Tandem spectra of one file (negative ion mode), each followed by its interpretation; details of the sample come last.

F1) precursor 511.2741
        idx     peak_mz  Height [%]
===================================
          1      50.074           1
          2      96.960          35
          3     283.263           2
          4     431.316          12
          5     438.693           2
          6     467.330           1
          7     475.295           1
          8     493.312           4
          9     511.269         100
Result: Precursor loses SO3 to 431.316. Candidate ion formulas, none certain: C27H43O7S- 0.43. RT 726 s. CE 30.

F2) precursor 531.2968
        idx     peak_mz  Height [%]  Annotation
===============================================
          1      59.033           3
          2      59.036           5
          3      72.993          18    C2HO3-
          4     217.893           2
          5     395.296           4 C27H39O2- (loss of C3H4O6)
          6     411.290           9 C27H39O3- (loss of C3H4O5)
          7     439.285           4 C28H39O4- (loss of C2H4O4)
          8     455.280           8 C28H39O5- (loss of C2H4O3)
          9     457.298           4
         10     531.296         100 C30H43O8- (precursor)
Result: Ion formula probably C30H43O8-. (p = 0.79). RT 733 s. CE 30.

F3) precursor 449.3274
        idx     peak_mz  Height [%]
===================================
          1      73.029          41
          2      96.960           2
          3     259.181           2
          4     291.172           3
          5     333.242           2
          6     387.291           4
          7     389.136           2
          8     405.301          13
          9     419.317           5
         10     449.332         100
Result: Precursor loses CH2O to 419.317. Candidate ion formulas, none certain: C27H45O5- 0.94. The first would be C27H46O5 as [M-H]-. Under C27H45O5-: assigned ions: 419.317 C26H43O4-, 405.301 C25H41O4-, 387.291 C25H39O3-, 73.029 C3H5O2-. RT 724 s. CE 30.

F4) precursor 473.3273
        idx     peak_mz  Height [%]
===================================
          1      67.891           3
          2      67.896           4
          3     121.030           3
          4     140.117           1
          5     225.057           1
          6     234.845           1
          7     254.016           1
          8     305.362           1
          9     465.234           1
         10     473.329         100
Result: Ion formula probably C29H45O5-. RT 727 s. CE 30.

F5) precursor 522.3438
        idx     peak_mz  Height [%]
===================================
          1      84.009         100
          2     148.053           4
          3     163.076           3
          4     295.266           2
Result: Candidate ion formulas, none certain: C29H48NO7- 0.87. The first would be C29H49NO7 as [M-H]-. RT 725 s. CE 30.

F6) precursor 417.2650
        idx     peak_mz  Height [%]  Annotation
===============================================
          1     301.218           1 C20H29O2- (loss of C5H8O3)
          2     317.248           1 C21H33O2- (loss of C4H4O3)
          3     353.038           1
          4     355.265           8 C24H35O2- (loss of CH2O3)
          5     356.268           1
          6     361.240           4
          7     371.259           4 C24H35O3- (loss of CH2O2)
          8     373.277           1
          9     399.256           3
         10     417.265         100 C25H37O5- (precursor)
Result: Composition C25H37O5-; not identified further. A better scan would help confirm this. (p = 0.92). RT 740 s. CE 30.

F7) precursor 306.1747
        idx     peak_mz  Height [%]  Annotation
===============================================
          1      79.957           6
          2      80.965           2     HO3S-
          3     106.981           4 C2H3O3S- (loss of C12H25NO)
          4     124.007           3 C2H6NO3S- (loss of C12H22O)
          5     240.196           1 C14H26NO2- (loss of H2O2S)
          6     306.174         100 C14H28NO4S- (precursor)
Result: [M-H]- of C14H29NO4S; probably Tau-C12:0, CCCCCCCCCCCC(=O)NCCS(=O)(=O)O or a near isomer. Class: Fatty Acyls. (p = 0.78). RT 731 s. CE 30.
Ranked candidates for C14H29NO4S [M-H]-: Tau-C12:0, CCCCCCCCCCCC(=O)NCCS(=O)(=O)O: 47% | not listed: 53%

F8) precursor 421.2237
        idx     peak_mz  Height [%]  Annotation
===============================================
          1      67.938           4
          2      67.942           6
          3     333.207         100 C20H29O4- (loss of C3H4O3)
          4     334.210           7
          5     377.270           5
Result: Ion formula probably C23H33O7-. (p = 0.77). RT 735 s. CE 30.

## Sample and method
Mass spectrometer: Thermo Scientific Q Exactive Plus
Accession: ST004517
